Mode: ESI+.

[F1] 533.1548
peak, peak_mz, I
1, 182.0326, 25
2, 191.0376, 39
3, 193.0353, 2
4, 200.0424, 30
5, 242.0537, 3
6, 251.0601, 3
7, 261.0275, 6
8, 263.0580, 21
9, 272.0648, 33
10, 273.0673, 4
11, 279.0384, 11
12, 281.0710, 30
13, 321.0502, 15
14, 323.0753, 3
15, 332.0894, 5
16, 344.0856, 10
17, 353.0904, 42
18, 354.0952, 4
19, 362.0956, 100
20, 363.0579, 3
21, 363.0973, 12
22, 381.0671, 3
Losses from the precursor: C6H12O6 to 353.0904. Ranked ion formulas (unconfirmed): C28H25N2O9+ (score 0.09, explains 100%). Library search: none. Retention time: 0.4 min.

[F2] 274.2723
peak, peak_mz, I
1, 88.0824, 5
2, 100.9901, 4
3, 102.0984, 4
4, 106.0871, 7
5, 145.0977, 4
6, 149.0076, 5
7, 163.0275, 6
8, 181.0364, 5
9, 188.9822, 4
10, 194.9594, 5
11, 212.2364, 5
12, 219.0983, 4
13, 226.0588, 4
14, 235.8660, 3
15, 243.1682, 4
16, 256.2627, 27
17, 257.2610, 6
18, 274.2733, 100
Ion formula C16H36NO2+; adduct and structure open. A better scan would help confirm this. Retention time: 5.3 min.

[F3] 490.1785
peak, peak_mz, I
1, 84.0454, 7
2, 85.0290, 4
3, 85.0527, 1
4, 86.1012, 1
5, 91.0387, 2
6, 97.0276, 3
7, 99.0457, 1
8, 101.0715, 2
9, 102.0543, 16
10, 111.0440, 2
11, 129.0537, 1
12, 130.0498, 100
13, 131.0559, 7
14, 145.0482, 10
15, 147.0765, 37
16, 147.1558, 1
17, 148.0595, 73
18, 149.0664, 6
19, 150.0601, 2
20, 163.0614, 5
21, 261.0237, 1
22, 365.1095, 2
Reads as magnesium adduct ion (MgC17H30N4O11+). Retention time: 0.4 min.

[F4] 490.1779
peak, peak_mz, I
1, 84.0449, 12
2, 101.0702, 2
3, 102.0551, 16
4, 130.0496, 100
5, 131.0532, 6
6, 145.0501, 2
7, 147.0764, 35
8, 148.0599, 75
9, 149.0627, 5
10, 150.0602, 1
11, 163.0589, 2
Reads as magnesium adduct ion (MgC17H30N4O11+). Retention time: 0.3 min.

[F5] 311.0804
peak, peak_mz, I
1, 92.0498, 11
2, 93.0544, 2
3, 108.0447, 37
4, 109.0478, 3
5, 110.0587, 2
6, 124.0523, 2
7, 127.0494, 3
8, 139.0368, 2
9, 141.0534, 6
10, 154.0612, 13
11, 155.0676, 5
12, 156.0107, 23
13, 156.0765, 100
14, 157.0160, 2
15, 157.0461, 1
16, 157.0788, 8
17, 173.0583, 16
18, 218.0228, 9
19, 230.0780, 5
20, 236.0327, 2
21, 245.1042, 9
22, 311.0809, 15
Likely Sulfadimethoxine, COc1cc(NS(=O)(=O)c2ccc(N)cc2)nc(OC)n1 (C12H14N4O4S, [M+H]+). Likely class: Benzene and substituted derivatives. Retention time: 3.9 min.
Chance of each structure for C12H14N4O4S [M+H]+: Sulfadimethoxine, COc1cc(NS(=O)(=O)c2ccc(N)cc2)nc(OC)n1 (0.78); sulphamoprine, COc1cc(OC)nc(NS(=O)(=O)c2ccc(N)cc2)n1 (0.09); Sulfadoxine, COc1ncnc(NS(=O)(=O)c2ccc(N)cc2)c1OC (0.05); none of these (0.08)
Peak formulas, by exact mass: 92.0498 C6H6N+ (*c1ccc(N)cc1); 108.0447 C6H6NO+; 154.0612 C6H8N3O2+ (*Nc1cc(OC)nc(OC)n1); 156.0107 C6H6NO2S+ (*S(=O)(=O)c1ccc(N)cc1); 156.0765 C6H10N3O2+ (*Nc1cc(OC)nc(OC)n1); 173.0583 C9H7N3O+•; 218.0228 C6H8N3O4S+ (*S(=O)(=O)Nc1cc(OC)nc(OC)n1); 245.1042 C12H13N4O2+ (H2O2S lost); 311.0809 precursor

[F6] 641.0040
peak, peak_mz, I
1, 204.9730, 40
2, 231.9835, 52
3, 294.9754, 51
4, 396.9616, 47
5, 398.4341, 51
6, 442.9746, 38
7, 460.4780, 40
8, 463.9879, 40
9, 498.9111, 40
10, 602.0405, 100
Reads as inorganic or metal-containing ion. Retention time: 1.2 min.

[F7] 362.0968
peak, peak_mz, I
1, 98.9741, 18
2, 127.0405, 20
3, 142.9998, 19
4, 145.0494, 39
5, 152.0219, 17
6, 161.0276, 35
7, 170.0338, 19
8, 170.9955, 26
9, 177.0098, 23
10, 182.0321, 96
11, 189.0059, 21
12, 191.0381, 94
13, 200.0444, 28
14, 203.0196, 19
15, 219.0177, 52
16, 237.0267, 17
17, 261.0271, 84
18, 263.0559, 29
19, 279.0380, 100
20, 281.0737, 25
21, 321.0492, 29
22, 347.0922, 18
Losses from the precursor: C6H10O5 to 200.0444, C6H12O6 to 182.0321. No confident formula. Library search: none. Retention time: 0.4 min.

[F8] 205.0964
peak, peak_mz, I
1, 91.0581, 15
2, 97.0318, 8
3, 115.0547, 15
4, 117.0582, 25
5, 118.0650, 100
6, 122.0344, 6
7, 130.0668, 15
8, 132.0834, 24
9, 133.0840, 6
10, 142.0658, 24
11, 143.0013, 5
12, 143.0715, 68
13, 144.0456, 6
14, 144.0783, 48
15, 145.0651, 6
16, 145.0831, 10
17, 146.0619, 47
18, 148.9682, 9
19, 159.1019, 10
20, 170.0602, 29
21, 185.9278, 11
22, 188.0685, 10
Ion formula C11H13N2O2+; adduct and structure open. A better scan would help confirm this. Retention time: 0.9 min.

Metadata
Organism: Homo sapiens
Acquired on: maXis
Material: breast milk
Clinical group: healthy
Method: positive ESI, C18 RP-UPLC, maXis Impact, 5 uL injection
Extract: methanol-water (4:1)
Repository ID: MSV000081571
